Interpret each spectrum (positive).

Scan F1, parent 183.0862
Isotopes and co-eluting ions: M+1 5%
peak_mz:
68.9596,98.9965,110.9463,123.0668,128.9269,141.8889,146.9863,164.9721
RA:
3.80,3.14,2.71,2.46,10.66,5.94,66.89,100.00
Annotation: Tentative composition C6H15O6+. Some main peaks are unassigned, so the spectrum may be mixed. Retention time: 4366 s. Collision energy 35.

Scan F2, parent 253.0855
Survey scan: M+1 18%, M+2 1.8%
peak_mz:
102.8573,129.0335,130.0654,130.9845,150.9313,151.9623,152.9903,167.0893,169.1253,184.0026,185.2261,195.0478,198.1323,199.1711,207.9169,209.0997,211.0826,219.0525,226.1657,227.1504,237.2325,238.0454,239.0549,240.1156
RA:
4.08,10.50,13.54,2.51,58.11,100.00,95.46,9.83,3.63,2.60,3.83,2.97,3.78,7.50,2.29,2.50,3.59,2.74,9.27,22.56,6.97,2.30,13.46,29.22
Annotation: Tentative composition C16H13O3+. A better scan would help confirm this. Some main peaks are unassigned, so the spectrum may be mixed. Retention time: 4405 s. Collision energy 35.

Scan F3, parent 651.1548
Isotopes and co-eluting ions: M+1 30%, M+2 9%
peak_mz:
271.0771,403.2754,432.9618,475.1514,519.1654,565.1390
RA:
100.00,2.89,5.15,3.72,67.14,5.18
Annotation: Candidate ion formulas, none certain: C23H32N4O16P+ (score 0.10, explains 86%). Retention time: 4331 s. Collision energy 35.

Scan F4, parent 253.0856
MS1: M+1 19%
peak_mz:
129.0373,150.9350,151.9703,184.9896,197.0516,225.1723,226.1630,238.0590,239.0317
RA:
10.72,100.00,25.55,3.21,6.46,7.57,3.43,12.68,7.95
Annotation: Tentative composition C16H13O3+. A better scan would help confirm this. Retention time: 4396 s. Collision energy 35.

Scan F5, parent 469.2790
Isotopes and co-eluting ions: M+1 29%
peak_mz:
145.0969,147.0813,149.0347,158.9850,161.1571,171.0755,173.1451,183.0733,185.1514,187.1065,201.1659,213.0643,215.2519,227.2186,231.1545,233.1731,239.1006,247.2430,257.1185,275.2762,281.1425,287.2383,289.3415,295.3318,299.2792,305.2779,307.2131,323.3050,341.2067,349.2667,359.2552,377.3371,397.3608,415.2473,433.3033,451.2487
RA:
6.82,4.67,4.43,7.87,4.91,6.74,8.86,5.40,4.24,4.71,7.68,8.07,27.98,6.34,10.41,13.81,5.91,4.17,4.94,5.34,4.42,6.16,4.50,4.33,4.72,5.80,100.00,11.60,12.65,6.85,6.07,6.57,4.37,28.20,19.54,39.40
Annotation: Neutral losses: HCl to 433.3033, 3 H2O to 415.2473. Retention time: 4383 s. Collision energy 35.

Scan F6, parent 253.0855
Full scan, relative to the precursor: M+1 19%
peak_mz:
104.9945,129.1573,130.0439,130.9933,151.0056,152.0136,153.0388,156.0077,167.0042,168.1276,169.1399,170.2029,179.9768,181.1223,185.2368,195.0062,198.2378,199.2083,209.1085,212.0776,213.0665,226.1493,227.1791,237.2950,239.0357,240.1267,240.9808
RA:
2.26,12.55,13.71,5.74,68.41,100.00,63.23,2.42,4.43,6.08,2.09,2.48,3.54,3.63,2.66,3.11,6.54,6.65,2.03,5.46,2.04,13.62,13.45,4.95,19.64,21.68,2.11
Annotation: Tentative composition C16H13O3+. A better scan would help confirm this. Some main peaks are unassigned, so the spectrum may be mixed. Retention time: 4403 s. Collision energy 35.

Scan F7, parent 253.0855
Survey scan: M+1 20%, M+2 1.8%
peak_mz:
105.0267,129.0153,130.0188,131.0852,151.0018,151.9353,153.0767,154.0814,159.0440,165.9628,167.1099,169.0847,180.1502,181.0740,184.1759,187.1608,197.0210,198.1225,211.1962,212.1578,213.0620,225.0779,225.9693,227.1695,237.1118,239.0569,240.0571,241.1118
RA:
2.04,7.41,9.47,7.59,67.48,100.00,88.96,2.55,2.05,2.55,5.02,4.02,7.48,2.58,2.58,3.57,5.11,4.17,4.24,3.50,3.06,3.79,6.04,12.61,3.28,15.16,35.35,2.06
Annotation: Tentative composition C16H13O3+. A better scan would help confirm this. Some main peaks are unassigned, so the spectrum may be mixed. Retention time: 4407 s. Collision energy 35.

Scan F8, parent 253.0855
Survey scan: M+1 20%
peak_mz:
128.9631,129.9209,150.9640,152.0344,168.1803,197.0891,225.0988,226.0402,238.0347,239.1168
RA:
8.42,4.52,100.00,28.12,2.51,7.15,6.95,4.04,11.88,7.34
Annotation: Tentative composition C16H13O3+. A better scan would help confirm this. Retention time: 4399 s. Collision energy 35.

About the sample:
Listed for the study as a whole: Petroselinum crispum, blank sample
Instrument: LTQ-FT (Thermo Fisher Scientific)
This injection: tissue: shoot; treatment: greenhouse grown, 15N labeled; cultivar: Paramount
Data set: LC-MS analysis of parsley
Accession: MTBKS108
